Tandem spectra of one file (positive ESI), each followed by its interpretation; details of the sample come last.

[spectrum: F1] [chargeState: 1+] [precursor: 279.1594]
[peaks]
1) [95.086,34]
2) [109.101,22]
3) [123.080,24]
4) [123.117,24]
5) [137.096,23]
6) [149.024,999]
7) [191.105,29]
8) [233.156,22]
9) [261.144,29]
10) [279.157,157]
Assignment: [M+H]+ of C16H22O4; a weak lead is Dibutyl phthalate, CCCCOC(=O)c1ccccc1C(=O)OCCCC or something close to it. Observed at 516 s.
Candidates for C16H22O4 [M+H]+, with the chance of each: Dibutyl phthalate, CCCCOC(=O)c1ccccc1C(=O)OCCCC (0.51); Diisobutyl phthalate, CC(C)COC(=O)c1ccccc1C(=O)OCC(C)C (0.07); MEHP, CCCCC(CC)COC(=O)c1ccccc1C(=O)O (0.05); other (0.37)
Annotated peaks: 149.024 = C8H5O3+; 279.157 = C16H23O4+ (precursor)

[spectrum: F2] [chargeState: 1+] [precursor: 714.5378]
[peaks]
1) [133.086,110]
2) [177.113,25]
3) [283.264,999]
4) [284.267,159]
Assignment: Likely CCCCCCCCCCCCCCCC(=O)OCCOCCOCCOCCOCCOCCOCCOCCOCCOCCO or a close isomer (C36H72O12, [M+NH4]+). Class: Fatty Acyls. Observed at 517 s.
Candidates for C36H72O12 [M+NH4]+, with the chance of each: CCCCCCCCCCCCCCCC(=O)OCCOCCOCCOCCOCCOCCOCCOCCOCCOCCO (0.74); other (0.26)
Annotated peaks: 133.086 = C6H13O3+; 283.264 = C18H35O2+

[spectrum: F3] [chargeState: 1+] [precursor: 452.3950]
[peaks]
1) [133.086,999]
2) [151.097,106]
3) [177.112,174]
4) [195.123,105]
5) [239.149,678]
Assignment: [M+NH4]+ of C24H50O6; a weak lead is CCCCCCCCCCCCCCOCCOCCOCCOCCOCCO or something close to it. Observed at 524 s.
Candidates for C24H50O6 [M+NH4]+, with the chance of each: CCCCCCCCCCCCCCOCCOCCOCCOCCOCCO (0.57); other (0.43)
Annotated peaks: 151.097 = C6H15O4+; 195.123 = C8H19O5+; 239.149 = C10H23O6+

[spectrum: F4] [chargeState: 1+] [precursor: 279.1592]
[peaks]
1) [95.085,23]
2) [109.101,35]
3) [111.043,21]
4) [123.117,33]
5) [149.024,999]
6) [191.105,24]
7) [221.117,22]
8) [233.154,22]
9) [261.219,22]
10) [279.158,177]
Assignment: [M+H]+ of C16H22O4; a weak lead is Dibutyl phthalate, CCCCOC(=O)c1ccccc1C(=O)OCCCC or something close to it. Class: Benzene and substituted derivatives. Observed at 531 s.
Candidates for C16H22O4 [M+H]+, with the chance of each: Dibutyl phthalate, CCCCOC(=O)c1ccccc1C(=O)OCCCC (0.51); Diisobutyl phthalate, CC(C)COC(=O)c1ccccc1C(=O)OCC(C)C (0.07); MEHP, CCCCC(CC)COC(=O)c1ccccc1C(=O)O (0.05); other (0.37)
Annotated peaks: 149.024 = C8H5O3+; 279.158 = C16H23O4+ (precursor)

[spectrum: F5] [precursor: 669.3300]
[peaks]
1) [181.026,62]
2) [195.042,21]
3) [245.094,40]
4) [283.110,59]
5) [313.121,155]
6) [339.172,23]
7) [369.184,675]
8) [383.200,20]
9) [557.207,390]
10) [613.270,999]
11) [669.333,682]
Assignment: Candidate ion formulas, none certain: C41H46N2NaO5+ 0.44. Observed at 534 s.

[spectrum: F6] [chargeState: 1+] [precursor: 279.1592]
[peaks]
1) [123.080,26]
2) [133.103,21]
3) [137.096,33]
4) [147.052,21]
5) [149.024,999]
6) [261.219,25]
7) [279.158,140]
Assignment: [M+H]+ of C16H22O4; a weak lead is Dibutyl phthalate, CCCCOC(=O)c1ccccc1C(=O)OCCCC or something close to it. Observed at 541 s.
Candidates for C16H22O4 [M+H]+, with the chance of each: Dibutyl phthalate, CCCCOC(=O)c1ccccc1C(=O)OCCCC (0.51); Diisobutyl phthalate, CC(C)COC(=O)c1ccccc1C(=O)OCC(C)C (0.07); MEHP, CCCCC(CC)COC(=O)c1ccccc1C(=O)O (0.05); other (0.37)
Annotated peaks: 149.024 = C8H5O3+; 279.158 = C16H23O4+ (precursor)

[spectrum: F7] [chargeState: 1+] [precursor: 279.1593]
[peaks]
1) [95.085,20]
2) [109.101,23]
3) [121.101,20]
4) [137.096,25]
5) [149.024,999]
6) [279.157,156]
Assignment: [M+H]+ of C16H22O4; a weak lead is Dibutyl phthalate, CCCCOC(=O)c1ccccc1C(=O)OCCCC or something close to it. Observed at 552 s.
Candidates for C16H22O4 [M+H]+, with the chance of each: Dibutyl phthalate, CCCCOC(=O)c1ccccc1C(=O)OCCCC (0.51); Diisobutyl phthalate, CC(C)COC(=O)c1ccccc1C(=O)OCC(C)C (0.07); MEHP, CCCCC(CC)COC(=O)c1ccccc1C(=O)O (0.05); other (0.37)
Annotated peaks: 149.024 = C8H5O3+; 279.157 = C16H23O4+ (precursor)

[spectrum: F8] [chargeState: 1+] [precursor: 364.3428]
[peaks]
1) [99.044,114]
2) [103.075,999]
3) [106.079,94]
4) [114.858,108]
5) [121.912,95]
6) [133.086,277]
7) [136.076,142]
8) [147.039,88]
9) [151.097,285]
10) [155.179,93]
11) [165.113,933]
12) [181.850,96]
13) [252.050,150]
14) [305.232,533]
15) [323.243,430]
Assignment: Small ions: 165.113 C7H17O4+, 151.097 C6H15O4+, 133.086 C6H13O3+, 103.075 C5H11O2+. Possible markers: 133.086 (polyethylene glycol unit). Observed at 555 s.

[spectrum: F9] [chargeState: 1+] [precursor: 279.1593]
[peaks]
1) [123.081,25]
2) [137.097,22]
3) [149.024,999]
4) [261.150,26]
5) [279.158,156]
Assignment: [M+H]+ of C16H22O4; a weak lead is Dibutyl phthalate, CCCCOC(=O)c1ccccc1C(=O)OCCCC or something close to it. Class: Benzene and substituted derivatives. Observed at 562 s.
Candidates for C16H22O4 [M+H]+, with the chance of each: Dibutyl phthalate, CCCCOC(=O)c1ccccc1C(=O)OCCCC (0.51); Diisobutyl phthalate, CC(C)COC(=O)c1ccccc1C(=O)OCC(C)C (0.07); MEHP, CCCCC(CC)COC(=O)c1ccccc1C(=O)O (0.05); other (0.37)
Annotated peaks: 149.024 = C8H5O3+; 279.158 = C16H23O4+ (precursor)

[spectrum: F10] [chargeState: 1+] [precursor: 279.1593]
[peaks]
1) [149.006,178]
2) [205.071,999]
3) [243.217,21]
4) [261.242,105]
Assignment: The ion is C16H23O4+. This scan alone may not settle the call. Much of the strong signal is not assigned to this ion. Observed at 562 s.

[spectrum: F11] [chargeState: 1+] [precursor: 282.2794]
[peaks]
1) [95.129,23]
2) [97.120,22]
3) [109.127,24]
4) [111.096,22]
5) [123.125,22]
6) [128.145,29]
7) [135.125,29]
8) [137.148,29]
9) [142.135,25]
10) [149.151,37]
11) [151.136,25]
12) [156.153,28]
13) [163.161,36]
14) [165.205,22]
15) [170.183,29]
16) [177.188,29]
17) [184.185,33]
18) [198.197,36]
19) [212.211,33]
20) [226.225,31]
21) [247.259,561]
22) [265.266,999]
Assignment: Tentative composition C18H36NO+. Much of the strong signal is not assigned to this ion. Observed at 566 s.

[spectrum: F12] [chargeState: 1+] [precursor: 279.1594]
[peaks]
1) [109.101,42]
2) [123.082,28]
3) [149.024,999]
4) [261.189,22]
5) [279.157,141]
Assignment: [M+H]+ of C16H22O4; a weak lead is Dibutyl phthalate, CCCCOC(=O)c1ccccc1C(=O)OCCCC or something close to it. Observed at 585 s.
Candidates for C16H22O4 [M+H]+, with the chance of each: Dibutyl phthalate, CCCCOC(=O)c1ccccc1C(=O)OCCCC (0.51); Diisobutyl phthalate, CC(C)COC(=O)c1ccccc1C(=O)OCC(C)C (0.07); MEHP, CCCCC(CC)COC(=O)c1ccccc1C(=O)O (0.05); other (0.37)
Annotated peaks: 109.101 = C8H13+; 149.024 = C8H5O3+; 279.157 = C16H23O4+ (precursor)

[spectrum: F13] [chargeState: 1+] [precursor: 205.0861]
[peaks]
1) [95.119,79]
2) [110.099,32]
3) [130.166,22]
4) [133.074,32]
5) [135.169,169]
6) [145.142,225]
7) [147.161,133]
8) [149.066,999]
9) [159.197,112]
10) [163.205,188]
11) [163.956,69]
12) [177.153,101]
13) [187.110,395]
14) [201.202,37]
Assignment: Tentative composition C12H13O3+. This scan alone may not settle the call. Much of the strong signal is not assigned to this ion. Observed at 589 s.

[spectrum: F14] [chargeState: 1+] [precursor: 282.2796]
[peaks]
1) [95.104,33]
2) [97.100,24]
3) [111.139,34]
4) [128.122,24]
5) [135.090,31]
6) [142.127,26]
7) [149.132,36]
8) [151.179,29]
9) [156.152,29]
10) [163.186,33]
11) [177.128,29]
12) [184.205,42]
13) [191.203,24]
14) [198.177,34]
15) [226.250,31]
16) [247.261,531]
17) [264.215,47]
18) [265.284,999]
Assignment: Tentative composition C18H36NO+. Much of the strong signal is not assigned to this ion. Observed at 595 s.

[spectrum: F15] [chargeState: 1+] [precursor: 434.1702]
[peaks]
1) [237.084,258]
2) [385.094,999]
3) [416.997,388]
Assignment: Tentative composition C22H26F2N3O2S+. This scan alone may not settle the call. Much of the strong signal is not assigned to this ion. Observed at 601 s.

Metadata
Instrument: LTQ Velos ETD
Study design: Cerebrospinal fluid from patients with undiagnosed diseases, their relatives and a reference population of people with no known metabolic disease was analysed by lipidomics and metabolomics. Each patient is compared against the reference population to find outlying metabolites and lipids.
Run type: pooled QC
Method: LC-MS/MS lipidomics, positive mode
Dataset: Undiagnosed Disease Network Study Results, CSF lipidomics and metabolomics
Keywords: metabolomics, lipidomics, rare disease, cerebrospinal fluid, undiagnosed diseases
